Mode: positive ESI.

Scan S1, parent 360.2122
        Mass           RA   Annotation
     201.123         1000 C9H17N2O3+
     132.102          985  C6H14NO2+
      86.096          806    C5H12N+
     183.113          667 C9H15N2O2+
     215.139          361 C10H19N2O3+
      72.081          354    C4H10N+
     229.118          317 C10H17N2O4+
     118.086          254  C5H12NO2+
     211.108          225 C10H15N2O3+
     243.134          180 C11H19N2O4+
Assignment: [M+H]+ of C16H29N3O6; a weak lead is Glu-Val-Ile, CCC(C)C(NC(=O)C(NC(=O)C(N)CCC(=O)O)C(C)C)C(=O)O or something close to it. Estimated probability 0.52. Elutes at 535 s.
Possible structures for C16H29N3O6 [M+H]+ (probability): Glu-Val-Ile, CCC(C)C(NC(=O)C(NC(=O)C(N)CCC(=O)O)C(C)C)C(=O)O, p=25% | Glu-Val-Leu, CC(C)CC(NC(=O)C(NC(=O)C(N)CCC(=O)O)C(C)C)C(=O)O, p=13% | not listed, p=62%

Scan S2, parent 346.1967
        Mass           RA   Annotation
     187.108         1000 C8H15N2O3+
     215.103          227 C9H15N2O4+
      72.081          176    C4H10N+
      86.096          150    C5H12N+
     132.102          107  C6H14NO2+
      70.065           52     C4H8N+
     169.097           43 C8H13N2O2+
     127.087           40  C6H11N2O+
     247.128           33
Assignment: [M+H]+ of C15H27N3O6; a weak lead is Asp-Val-Leu, CC(C)CC(NC(=O)C(NC(=O)C(N)CC(=O)O)C(C)C)C(=O)O or something close to it. Class: Polypeptides. Estimated probability 0.51. Elutes at 537 s.
Possible structures for C15H27N3O6 [M+H]+ (probability): Asp-Val-Leu, CC(C)CC(NC(=O)C(NC(=O)C(N)CC(=O)O)C(C)C)C(=O)O, p=29% | Asp-Val-Ile, CCC(C)C(NC(=O)C(NC(=O)C(N)CC(=O)O)C(C)C)C(=O)O, p=12% | not listed, p=59%

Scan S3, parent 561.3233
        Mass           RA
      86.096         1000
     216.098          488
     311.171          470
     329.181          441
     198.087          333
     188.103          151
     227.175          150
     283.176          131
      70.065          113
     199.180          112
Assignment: By mass alone: 86.096 C5H12N+, 70.065 C4H8N+. No formula scored well. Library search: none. Elutes at 539 s.

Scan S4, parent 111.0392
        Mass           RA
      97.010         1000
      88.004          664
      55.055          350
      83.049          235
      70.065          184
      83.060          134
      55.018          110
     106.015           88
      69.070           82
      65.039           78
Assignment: No formula scored well. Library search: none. Elutes at 540 s.

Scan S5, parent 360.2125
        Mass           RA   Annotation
     229.118         1000 C10H17N2O4+
     201.123          879 C9H17N2O3+
      72.081          798    C4H10N+
      70.065          796     C4H8N+
     213.123          778 C10H17N2O3+
     243.134          743 C11H19N2O4+
      86.096          719    C5H12N+
     215.139          557 C10H19N2O3+
     217.133          519 C13H17N2O+
     245.128          420 C14H17N2O2+
Assignment: [M+H]+ of C16H29N3O6; a weak lead is Val-Glu-Ile, CCC(C)C(NC(=O)C(CCC(=O)O)NC(=O)C(N)C(C)C)C(=O)O or something close to it. Estimated probability 0.51. Elutes at 542 s.
Possible structures for C16H29N3O6 [M+H]+ (probability): Val-Glu-Ile, CCC(C)C(NC(=O)C(CCC(=O)O)NC(=O)C(N)C(C)C)C(=O)O, p=6% | Val-Glu-Leu, CC(C)CC(NC(=O)C(CCC(=O)O)NC(=O)C(N)C(C)C)C(=O)O, p=6% | not listed, p=88%

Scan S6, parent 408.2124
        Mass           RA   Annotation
     233.165         1000 C14H21N2O+
     120.081          786    C8H10N+
      86.096          521    C5H12N+
     261.160          234 C15H21N2O2+
     148.060          144  C5H10NO4+
      70.065           84     C4H8N+
     261.140           68
     129.102           44  C6H13N2O+
Assignment: Likely formula C20H29N3O6 ([M+H]+, ion C20H30N3O6+). Class: Polypeptides. Estimated probability 0.99. Elutes at 543 s.
Possible structures for C20H29N3O6 [M+H]+ (probability): Leu-Phe-Glu, CC(C)CC(N)C(=O)NC(Cc1ccccc1)C(=O)NC(CCC(=O)O)C(=O)O, p=28% | Ile-Phe-Glu, CCC(C)C(N)C(=O)NC(Cc1ccccc1)C(=O)NC(CCC(=O)O)C(=O)O, p=17% | not listed, p=55%

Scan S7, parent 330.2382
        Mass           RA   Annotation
     185.165         1000 C10H21N2O+
      86.096          703    C5H12N+
     213.160          349 C11H21N2O2+
      72.081          268    C4H10N+
     231.170          101 C11H23N2O3+ loss of C5H9NO
      87.100           79
Assignment: [M+H]+ of C16H31N3O4; a weak lead is Ile-Val-Val, CCC(C)C(N)C(=O)NC(C(=O)NC(C(=O)O)C(C)C)C(C)C or something close to it. Class: Polypeptides. Estimated probability 0.52. Elutes at 546 s.
Possible structures for C16H31N3O4 [M+H]+ (probability): Ile-Val-Val, CCC(C)C(N)C(=O)NC(C(=O)NC(C(=O)O)C(C)C)C(C)C, p=22% | Leu-Val-Val, CC(C)CC(N)C(=O)NC(C(=O)NC(C(=O)O)C(C)C)C(C)C, p=19% | Val-Leu-Val, CC(C)CC(NC(=O)C(N)C(C)C)C(=O)NC(C(=O)O)C(C)C, p=3% | not listed, p=56%

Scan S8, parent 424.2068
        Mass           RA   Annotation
     265.118         1000 C13H17N2O4+
     132.102          933  C6H14NO2+
     247.107          845 C13H15N2O3+
      86.096          681    C5H12N+
     136.076          640   C8H10NO+
     275.103          182 C14H15N2O4+
     295.165          145 C15H23N2O4+
     293.110          107
     102.055           62   C4H8NO2+
     202.086           57 C12H12NO2+
Assignment: [M+H]+ of C20H29N3O7; a weak lead is Glu-Leu-Tyr, CC(C)CC(NC(=O)C(N)CCC(=O)O)C(=O)NC(Cc1ccc(O)cc1)C(=O)O or something close to it. Estimated probability 0.52. Elutes at 547 s.

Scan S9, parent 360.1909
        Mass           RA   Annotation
     213.123         1000 C10H17N2O3+
      70.065          885     C4H8N+
     217.133          680 C13H17N2O+
     245.128          485 C14H17N2O2+
     120.081          364    C8H10N+
      72.081          330    C4H10N+
     229.118          230 C10H17N2O4+
     201.123          226 C9H17N2O3+
      86.096          211    C5H12N+
     360.192          147 C19H26N3O4+ (precursor)
Assignment: [M+H]+ of C19H25N3O4; probably Phe-Pro-Pro, NC(Cc1ccccc1)C(=O)N1CCCC1C(=O)N1CCCC1C(=O)O or a near isomer. Estimated probability 0.70. Elutes at 551 s.
Possible structures for C19H25N3O4 [M+H]+ (probability): Phe-Pro-Pro, NC(Cc1ccccc1)C(=O)N1CCCC1C(=O)N1CCCC1C(=O)O, p=70% | not listed, p=30%

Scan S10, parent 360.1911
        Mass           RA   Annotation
     213.123         1000 C10H17N2O3+
      70.065          841     C4H8N+
     217.133          766 C13H17N2O+
     245.128          640 C14H17N2O2+
     120.081          330    C8H10N+
      86.096          201    C5H12N+
     360.191          155 C19H26N3O4+ (precursor)
     116.071          133  C5H10NO2+
      72.081           73    C4H10N+
     263.139           62 C14H19N2O3+ loss of C5H7NO
Assignment: [M+H]+ of C19H25N3O4; probably Phe-Pro-Pro, NC(Cc1ccccc1)C(=O)N1CCCC1C(=O)N1CCCC1C(=O)O or a near isomer. Class: Polypeptides. Estimated probability 0.74. Elutes at 558 s.
Possible structures for C19H25N3O4 [M+H]+ (probability): Phe-Pro-Pro, NC(Cc1ccccc1)C(=O)N1CCCC1C(=O)N1CCCC1C(=O)O, p=74% | not listed, p=26%

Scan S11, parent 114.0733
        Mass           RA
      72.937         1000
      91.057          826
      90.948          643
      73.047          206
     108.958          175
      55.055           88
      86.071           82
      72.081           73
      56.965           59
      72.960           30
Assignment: No formula scored well. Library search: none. Elutes at 560 s.

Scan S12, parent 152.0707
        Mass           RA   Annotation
     152.070         1000 C8H10NO2+ (precursor)
     110.060          575 C6H8NO+ loss of C2H2O
      91.054          227 C7H7+ loss of CH3NO2
     110.990           64
     134.060           47 C8H8NO+ loss of H2O
      82.995           42
     124.076           29 C7H10NO+ loss of CO
      95.013           28 C5H3O2+ loss of C3H7N
      80.049           28 C5H6N+ loss of C3H4O2
     107.960           27
Assignment: [M+H]+ of C8H9NO2, probably Acetaminophen, CC(=O)Nc1ccc(O)cc1. Estimated probability 0.76. Elutes at 560 s.
Possible structures for C8H9NO2 [M+H]+ (probability): Acetaminophen, CC(=O)Nc1ccc(O)cc1, p=76% | not listed, p=24%

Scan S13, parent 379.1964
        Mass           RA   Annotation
     186.124         1000 C8H16N3O2+
     214.119          227 C9H16N3O3+
      72.081          213    C4H10N+
     169.097          125 C8H13N2O2+
     141.102          115  C7H13N2O+
      86.096           89    C5H12N+
     175.112           76   C12H15O+
     345.146           62
     120.081           53    C8H10N+
     166.086           52  C9H12NO2+
Assignment: [M+H]+ of C18H26N4O5; a weak lead is Asn-Val-Phe, CC(C)C(NC(=O)C(N)CC(N)=O)C(=O)NC(Cc1ccccc1)C(=O)O or something close to it. Estimated probability 0.67. Elutes at 560 s.
Possible structures for C18H26N4O5 [M+H]+ (probability): Asn-Val-Phe, CC(C)C(NC(=O)C(N)CC(N)=O)C(=O)NC(Cc1ccccc1)C(=O)O, p=67% | not listed, p=33%

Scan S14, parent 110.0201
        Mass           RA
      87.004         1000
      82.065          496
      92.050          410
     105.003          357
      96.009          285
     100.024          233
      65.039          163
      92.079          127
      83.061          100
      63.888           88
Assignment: Probably not a sample metabolite as such: magnesium adduct ion, MgC2H4N3O+. A better scan would help confirm this. Estimated probability 0.90. Elutes at 561 s.

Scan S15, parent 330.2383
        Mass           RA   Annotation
     171.149         1000  C9H19N2O+
      72.081          672    C4H10N+
     199.144          463 C10H19N2O2+
     231.170          126 C11H23N2O3+ loss of C5H9NO
      86.096          100    C5H12N+
     185.165           92 C10H21N2O+
     132.102           58  C6H14NO2+
      85.028           51    C4H5O2+
     213.159           38
Assignment: Likely formula C16H31N3O4 ([M+H]+, ion C16H32N3O4+). Estimated probability 0.99. Elutes at 562 s.
Possible structures for C16H31N3O4 [M+H]+ (probability): Val-Val-Leu, CC(C)CC(NC(=O)C(NC(=O)C(N)C(C)C)C(C)C)C(=O)O, p=29% | Val-Val-Ile, CCC(C)C(NC(=O)C(NC(=O)C(N)C(C)C)C(C)C)C(=O)O, p=18% | not listed, p=53%

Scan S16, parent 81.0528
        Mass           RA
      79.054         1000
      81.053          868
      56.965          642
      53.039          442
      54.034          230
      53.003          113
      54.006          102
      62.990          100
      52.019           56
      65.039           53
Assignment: No formula scored well. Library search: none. Elutes at 566 s.

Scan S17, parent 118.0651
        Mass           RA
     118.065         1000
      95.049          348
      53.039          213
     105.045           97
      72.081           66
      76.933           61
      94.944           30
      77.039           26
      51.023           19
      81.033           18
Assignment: The ion is C8H8N+. Elutes at 566 s.

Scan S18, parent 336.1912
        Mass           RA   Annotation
     143.118         1000  C7H15N2O+
     171.113          341 C8H15N2O2+
      72.081          298    C4H10N+
     166.086          199  C9H12NO2+
     120.081          174    C8H10N+
     191.118           43 C11H15N2O+
Assignment: [M+H]+ of C17H25N3O4; a weak lead is Ala-Val-Phe, CC(N)C(=O)NC(C(=O)NC(Cc1ccccc1)C(=O)O)C(C)C or something close to it. Estimated probability 0.53. Elutes at 568 s.
Possible structures for C17H25N3O4 [M+H]+ (probability): Ala-Val-Phe, CC(N)C(=O)NC(C(=O)NC(Cc1ccccc1)C(=O)O)C(C)C, p=25% | Val-Ala-Phe, CC(NC(=O)C(N)C(C)C)C(=O)NC(Cc1ccccc1)C(=O)O, p=7% | not listed, p=68%

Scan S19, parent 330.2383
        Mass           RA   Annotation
     171.149         1000  C9H19N2O+
      72.081          667    C4H10N+
     199.144          469 C10H19N2O2+
     171.040          362  C6H7N2O4+
     170.037          337
     231.170          119 C11H23N2O3+ loss of C5H9NO
     132.102           89  C6H14NO2+
      86.096           68    C5H12N+
     133.105           36
Assignment: Likely formula C16H31N3O4 ([M+H]+, ion C16H32N3O4+). Estimated probability 0.96. Elutes at 568 s.
Possible structures for C16H31N3O4 [M+H]+ (probability): Val-Val-Leu, CC(C)CC(NC(=O)C(NC(=O)C(N)C(C)C)C(C)C)C(=O)O, p=29% | Val-Val-Ile, CCC(C)C(NC(=O)C(NC(=O)C(N)C(C)C)C(C)C)C(=O)O, p=18% | not listed, p=53%

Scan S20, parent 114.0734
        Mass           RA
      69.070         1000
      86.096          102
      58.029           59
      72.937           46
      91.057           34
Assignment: No formula scored well. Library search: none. Elutes at 571 s.

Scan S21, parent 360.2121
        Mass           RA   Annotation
      86.096         1000    C5H12N+
     229.118          381 C10H17N2O4+
     201.123          362 C9H17N2O3+
     247.129          266 C10H19N2O5+
     132.102          101  C6H14NO2+
     183.113           91 C9H15N2O2+
     213.123           68 C10H17N2O3+
      70.065           63     C4H8N+
     217.133           50 C13H17N2O+
     245.128           32
Assignment: [M+H]+ of C16H29N3O6; a weak lead is Leu-Asp-Ile, CCC(C)C(NC(=O)C(CC(=O)O)NC(=O)C(N)CC(C)C)C(=O)O or something close to it. Estimated probability 0.51. Elutes at 572 s.
Possible structures for C16H29N3O6 [M+H]+ (probability): Ile-Asp-Ile, CCC(C)C(N)C(=O)NC(CC(=O)O)C(=O)NC(C(=O)O)C(C)CC, p=13% | Leu-Asp-Ile, CCC(C)C(NC(=O)C(CC(=O)O)NC(=O)C(N)CC(C)C)C(=O)O, p=8% | Ile-Asp-Leu, CCC(C)C(N)C(=O)NC(CC(=O)O)C(=O)NC(CC(C)C)C(=O)O, p=6% | Leu-Asp-Leu, CC(C)CC(N)C(=O)NC(CC(=O)O)C(=O)NC(CC(C)C)C(=O)O, p=6% | not listed, p=67%

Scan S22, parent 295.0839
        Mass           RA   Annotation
     295.084         1000 C14H16ClN2O3+ (precursor)
     209.048          162 C10H10ClN2O+ loss of C4H6O2
     116.071          143  C5H10NO2+
     249.079          102 C13H14ClN2O+ loss of CH2O2
     192.021           66 C10H7ClNO+
     120.081           61    C8H10N+
      86.096           48    C5H12N+
     166.087           43  C9H12NO2+
      58.065           31     C3H8N+
      70.065           27     C4H8N+
Assignment: Likely formula C14H15ClN2O3 ([M+H]+, ion C14H16ClN2O3+). Class: Carboxylic acids and derivatives. Estimated probability 0.74. Elutes at 576 s.

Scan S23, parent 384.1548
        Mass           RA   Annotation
     175.087         1000 C10H11N2O+
     221.092          602 C11H13N2O3+
     157.076          406   C10H9N2+
     348.134          254 C20H18N3O3+ loss of 2 H2O
     146.060          176    C9H8NO+
     384.150          151
      91.054          147      C7H7+
     183.055          139  C11H7N2O+
     191.081           78 C10H11N2O2+
     201.066           71 C11H9N2O2+
Assignment: Likely formula C20H21N3O5 ([M+H]+, ion C20H22N3O5+). Estimated probability 0.86. Elutes at 579 s.

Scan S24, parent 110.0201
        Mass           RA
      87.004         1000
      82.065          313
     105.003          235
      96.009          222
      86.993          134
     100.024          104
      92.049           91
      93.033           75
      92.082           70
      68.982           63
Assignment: Probably not a sample metabolite as such: magnesium adduct ion, MgC2H4N3O+. A better scan would help confirm this. Estimated probability 0.90. Elutes at 580 s.

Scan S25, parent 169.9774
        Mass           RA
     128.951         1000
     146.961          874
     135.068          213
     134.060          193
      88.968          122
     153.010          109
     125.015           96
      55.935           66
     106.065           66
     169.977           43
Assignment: Reads as inorganic or metal-containing ion. Estimated probability 0.80. Elutes at 582 s.

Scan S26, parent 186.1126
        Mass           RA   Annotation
     144.021         1000
      86.096          668    C5H12N+
     109.052          293   C6H7NO+•
     168.102          255 C9H14NO2+ loss of H2O
     186.112          209 C9H16NO3+ (precursor)
     100.039          205 C4H6NO2+ loss of C5H10O
     108.044          191 C6H6NO+ loss of C3H10O2
     126.055          155 C6H8NO2+ loss of C3H8O
     101.023          112 C4H5O3+ loss of C5H11N
      69.070          110      C5H9+
Assignment: The ion is C9H16NO3+. Estimated probability 0.95. Elutes at 584 s.

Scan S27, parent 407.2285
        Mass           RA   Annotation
      86.096         1000    C5H12N+
     131.118          427  C6H15N2O+
     242.150          413 C11H20N3O3+
     225.123          182 C11H17N2O3+
     276.134          143 C14H18N3O3+
     277.118           97 C14H17N2O4+
     294.144           66 C14H20N3O4+
     208.096           58 C11H14NO3+
      70.065           53     C4H8N+
     129.102           53  C6H13N2O+
Assignment: [M+H]+ of C20H30N4O5; a weak lead is Leu-Gln-Phe, CC(C)CC(N)C(=O)NC(CCC(N)=O)C(=O)NC(Cc1ccccc1)C(=O)O or something close to it. Estimated probability 0.52. Elutes at 588 s.
Possible structures for C20H30N4O5 [M+H]+ (probability): Ile-Gln-Phe, CCC(C)C(N)C(=O)NC(CCC(N)=O)C(=O)NC(Cc1ccccc1)C(=O)O, p=30% | Leu-Gln-Phe, CC(C)CC(N)C(=O)NC(CCC(N)=O)C(=O)NC(Cc1ccccc1)C(=O)O, p=11% | not listed, p=59%

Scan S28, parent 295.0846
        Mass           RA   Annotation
      86.096         1000    C5H12N+
     295.084          802 C14H16ClN2O3+ (precursor)
     120.081          205    C8H10N+
     199.180          136
     249.126          133
     146.060          129    C9H8NO+
      58.065          124     C3H8N+
      69.070          108      C5H9+
     166.086           84  C9H12NO2+
      56.050           69     C3H6N+
Assignment: The ion is C14H16ClN2O3+. Class: Carboxylic acids and derivatives. A better scan would help confirm this. Estimated probability 0.91. Elutes at 590 s.

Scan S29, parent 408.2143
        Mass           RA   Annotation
      86.096         1000    C5H12N+
     215.139          778 C10H19N2O3+
     277.121          629 C17H15N3O+•
     166.086          442  C9H12NO2+
     295.132          336  C19H19O3+
     249.127          304   C18H17O+
     243.134          237 C11H19N2O4+
     197.128          210 C10H17N2O2+
     120.081          199    C8H10N+
     136.043           99
Assignment: [M+H]+ of C20H29N3O6; a weak lead is Ile-Glu-Phe, CCC(C)C(N)C(=O)NC(CCC(=O)O)C(=O)NC(Cc1ccccc1)C(=O)O or something close to it. Estimated probability 0.52. Elutes at 592 s.
Possible structures for C20H29N3O6 [M+H]+ (probability): Ile-Glu-Phe, CCC(C)C(N)C(=O)NC(CCC(=O)O)C(=O)NC(Cc1ccccc1)C(=O)O, p=34% | Leu-Glu-Phe, CC(C)CC(N)C(=O)NC(CCC(=O)O)C(=O)NC(Cc1ccccc1)C(=O)O, p=9% | Glu-Ile-Phe, CCC(C)C(NC(=O)C(N)CCC(=O)O)C(=O)NC(Cc1ccccc1)C(=O)O, p=4% | not listed, p=53%

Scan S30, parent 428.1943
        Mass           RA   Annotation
     185.165         1000 C10H21N2O+
      86.096          811    C5H12N+
      72.081          348    C4H10N+
     213.160          324 C11H21N2O2+
     315.111           60 C14H20ClN2O4+
     329.127           49 C15H22ClN2O4+ loss of C5H9NO
     283.121           40
      70.065           39
     170.037           36
Assignment: Likely formula C20H30ClN3O5 ([M+H]+, ion C20H31ClN3O5+). Estimated probability 0.78. Elutes at 594 s.

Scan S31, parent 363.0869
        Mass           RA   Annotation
     203.998         1000 C8H8Cl2NO+
      86.096          620    C5H12N+
     132.102          455  C6H14NO2+
     363.087           84 C15H21Cl2N2O4+ (precursor)
     317.082           64 C14H19Cl2N2O2+ loss of CH2O2
Assignment: Likely formula C15H20Cl2N2O4 ([M+H]+, ion C15H21Cl2N2O4+). Estimated probability 0.74. Elutes at 594 s.
Possible structures for C15H20Cl2N2O4 [M+H]+ (probability): CC(C)CC(NC(=O)C(N)Cc1cc(Cl)c(O)c(Cl)c1)C(=O)O (in silico), p=15% | not listed, p=85%

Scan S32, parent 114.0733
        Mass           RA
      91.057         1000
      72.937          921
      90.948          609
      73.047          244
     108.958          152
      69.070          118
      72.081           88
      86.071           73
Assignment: No formula scored well. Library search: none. Elutes at 594 s.

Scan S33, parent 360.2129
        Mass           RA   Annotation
     201.123         1000 C9H17N2O3+
      86.096          513    C5H12N+
     229.117          188 C10H17N2O4+
     132.102           95  C6H14NO2+
      70.065           69     C4H8N+
     247.043           69
      92.081           37
     183.112           36
     277.121           34
     318.834           31
Assignment: [M+H]+ of C16H29N3O6; a weak lead is Asp-Ile-Ile, CCC(C)C(NC(=O)C(NC(=O)C(N)CC(=O)O)C(C)CC)C(=O)O or something close to it. Estimated probability 0.51. Elutes at 595 s.

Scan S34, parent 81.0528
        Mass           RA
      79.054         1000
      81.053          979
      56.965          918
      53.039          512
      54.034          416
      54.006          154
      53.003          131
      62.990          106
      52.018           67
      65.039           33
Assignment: No formula scored well. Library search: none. Elutes at 597 s.

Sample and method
Source: Homo sapiens
Preparation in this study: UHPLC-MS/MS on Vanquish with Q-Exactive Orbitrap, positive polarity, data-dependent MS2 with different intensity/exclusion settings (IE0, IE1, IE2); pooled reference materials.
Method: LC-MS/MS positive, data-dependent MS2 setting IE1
Material: vaginal fluid
Dataset: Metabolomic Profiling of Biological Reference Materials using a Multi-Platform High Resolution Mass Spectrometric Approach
Keywords: Metabolomics, Biofluid
MassIVE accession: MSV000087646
